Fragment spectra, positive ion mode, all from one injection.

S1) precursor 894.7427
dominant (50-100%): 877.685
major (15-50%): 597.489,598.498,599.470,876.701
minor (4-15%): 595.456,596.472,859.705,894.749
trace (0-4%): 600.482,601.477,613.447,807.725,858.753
Best ion formula, uncertain: C57H98NO6+. The selected precursor is its M+2 isotope peak. tR 25.9 min.

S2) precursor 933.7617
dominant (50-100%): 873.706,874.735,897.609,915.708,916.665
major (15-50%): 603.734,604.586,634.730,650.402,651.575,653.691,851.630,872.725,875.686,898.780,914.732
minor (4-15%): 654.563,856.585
Best ion formula, uncertain: C59H101N2O6+. This ion alone may not settle the call. tR 25.9 min.

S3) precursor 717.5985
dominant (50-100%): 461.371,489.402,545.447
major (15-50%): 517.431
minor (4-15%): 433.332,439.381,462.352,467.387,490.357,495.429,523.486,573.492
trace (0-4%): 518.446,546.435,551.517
Composition C43H82NaO6+; not identified further. This scan alone may not settle the call. Some main peaks are unassigned, so the spectrum may be mixed. tR 25.9 min.

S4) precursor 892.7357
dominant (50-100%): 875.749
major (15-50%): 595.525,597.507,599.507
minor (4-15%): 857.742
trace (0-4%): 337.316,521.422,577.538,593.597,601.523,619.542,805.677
Best ion formula, uncertain: C57H98NO6+. This scan alone may not settle the call. Some main peaks are unassigned, so the spectrum may be mixed. tR 26.0 min.

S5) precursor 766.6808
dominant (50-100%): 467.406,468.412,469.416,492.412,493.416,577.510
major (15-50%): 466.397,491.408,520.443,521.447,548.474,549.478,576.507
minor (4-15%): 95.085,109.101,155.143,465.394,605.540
Best ion formula, uncertain: C47H90NO6+. The selected precursor is its M+2 isotope peak. tR 26.0 min.

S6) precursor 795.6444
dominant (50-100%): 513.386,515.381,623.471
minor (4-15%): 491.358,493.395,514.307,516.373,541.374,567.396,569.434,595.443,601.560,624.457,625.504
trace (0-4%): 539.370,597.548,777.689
Best ion formula, uncertain: C49H88NaO6+. This scan alone may not settle the call. tR 26.1 min.

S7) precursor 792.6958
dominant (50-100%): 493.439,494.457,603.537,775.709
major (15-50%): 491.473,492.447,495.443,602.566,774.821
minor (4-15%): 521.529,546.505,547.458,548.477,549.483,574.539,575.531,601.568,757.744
Best ion formula, uncertain: C49H92NO6+. The selected precursor is its M+2 isotope peak. tR 26.1 min.

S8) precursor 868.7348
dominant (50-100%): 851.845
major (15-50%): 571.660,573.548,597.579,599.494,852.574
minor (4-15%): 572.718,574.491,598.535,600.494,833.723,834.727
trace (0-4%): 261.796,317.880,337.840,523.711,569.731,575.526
Best ion formula, uncertain: C55H98NO6+. tR 26.2 min.

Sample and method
Source: Homo sapiens
Mass spectrometer: LTQ Velos ETD
This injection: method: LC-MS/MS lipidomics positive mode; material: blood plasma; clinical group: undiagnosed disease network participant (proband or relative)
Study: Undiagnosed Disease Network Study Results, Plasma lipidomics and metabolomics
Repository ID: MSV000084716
